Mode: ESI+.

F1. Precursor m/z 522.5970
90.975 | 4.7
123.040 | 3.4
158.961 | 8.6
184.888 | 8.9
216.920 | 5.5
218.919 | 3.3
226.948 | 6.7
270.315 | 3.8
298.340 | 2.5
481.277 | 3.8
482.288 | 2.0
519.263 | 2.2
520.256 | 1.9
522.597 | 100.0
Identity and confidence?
Likely inorganic or metal-containing ion. (p = 0.80). RT 11.2 min.

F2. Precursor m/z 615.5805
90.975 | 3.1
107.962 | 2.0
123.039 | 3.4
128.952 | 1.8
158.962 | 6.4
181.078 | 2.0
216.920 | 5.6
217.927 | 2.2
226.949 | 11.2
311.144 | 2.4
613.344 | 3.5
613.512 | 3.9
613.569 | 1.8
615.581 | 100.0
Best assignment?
Likely inorganic or metal-containing ion. (p = 0.80). RT 11.4 min.

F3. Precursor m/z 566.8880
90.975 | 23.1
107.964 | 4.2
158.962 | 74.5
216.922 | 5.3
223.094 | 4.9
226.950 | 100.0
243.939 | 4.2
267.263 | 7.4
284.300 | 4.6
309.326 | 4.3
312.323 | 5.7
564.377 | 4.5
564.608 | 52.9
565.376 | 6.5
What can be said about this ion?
Likely inorganic or metal-containing ion. (p = 0.80). RT 11.4 min.

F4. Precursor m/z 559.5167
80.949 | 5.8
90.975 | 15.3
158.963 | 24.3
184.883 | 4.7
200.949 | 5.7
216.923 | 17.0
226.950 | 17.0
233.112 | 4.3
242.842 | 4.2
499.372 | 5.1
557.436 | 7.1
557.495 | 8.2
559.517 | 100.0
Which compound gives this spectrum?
Likely inorganic or metal-containing ion. (p = 0.80). RT 10.9 min.

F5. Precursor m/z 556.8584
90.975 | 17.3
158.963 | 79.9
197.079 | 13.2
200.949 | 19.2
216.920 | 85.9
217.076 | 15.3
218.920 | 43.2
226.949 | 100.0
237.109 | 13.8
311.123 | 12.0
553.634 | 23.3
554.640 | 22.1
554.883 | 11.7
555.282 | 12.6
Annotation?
Likely inorganic or metal-containing ion. (p = 0.80). RT 11.3 min.

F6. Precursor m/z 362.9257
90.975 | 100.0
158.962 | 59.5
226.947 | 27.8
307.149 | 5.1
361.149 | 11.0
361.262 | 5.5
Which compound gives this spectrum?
Likely inorganic or metal-containing ion. (p = 0.80). RT 11.3 min.

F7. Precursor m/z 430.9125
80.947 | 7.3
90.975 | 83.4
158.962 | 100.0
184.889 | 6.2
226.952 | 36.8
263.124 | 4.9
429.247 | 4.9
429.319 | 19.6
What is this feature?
Reads as salt cluster ion (C6H6O12Na7+). (p = 0.84). RT 11.3 min.

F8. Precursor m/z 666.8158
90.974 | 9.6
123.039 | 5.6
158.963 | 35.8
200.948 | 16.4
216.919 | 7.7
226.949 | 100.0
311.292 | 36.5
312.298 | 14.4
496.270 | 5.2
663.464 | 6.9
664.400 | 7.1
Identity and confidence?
Likely inorganic or metal-containing ion. (p = 0.80). RT 11.3 min.

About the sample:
Source given for the study: food metagenome
Acquired on: maXis
Study design: Untargeted LC-MS/MS of peanut-based food products (peanut powder with amylase, corn-soy blends, ready-to-use supplementary food) extracted with ethanol or methanol. The design compares extraction solvents across products.
Material: ready-to-use supplementary food
Method: C18 RP-UHPLC maXis positive
Extract: methanol
Study: Peanut powders and RUSF
MassIVE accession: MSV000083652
